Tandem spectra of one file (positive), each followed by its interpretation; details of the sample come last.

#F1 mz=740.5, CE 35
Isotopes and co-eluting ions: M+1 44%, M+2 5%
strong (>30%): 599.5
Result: A weak lead: PE 34:1, C39H76NO8P, [M+Na]+. This ion alone may not settle the call. Confidence 0.64. Retention time: 4694 s.

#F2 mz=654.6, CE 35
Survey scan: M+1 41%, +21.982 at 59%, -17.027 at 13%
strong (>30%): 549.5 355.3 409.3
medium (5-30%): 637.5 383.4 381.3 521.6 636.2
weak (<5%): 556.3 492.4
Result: Best ion formula, uncertain: C39H76NO6+. This scan alone may not settle the call. Retention time: 4693 s.

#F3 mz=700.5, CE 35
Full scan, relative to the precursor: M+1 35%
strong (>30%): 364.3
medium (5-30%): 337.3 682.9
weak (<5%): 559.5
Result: Best ion formula, uncertain: C39H75NO7P+. This ion alone may not settle the call. Confidence 0.67. Retention time: 4696 s.

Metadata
Listed for the study as a whole: food metagenome, blank sample
MS platform: LTQ-FT (Thermo Fisher Scientific)
Sample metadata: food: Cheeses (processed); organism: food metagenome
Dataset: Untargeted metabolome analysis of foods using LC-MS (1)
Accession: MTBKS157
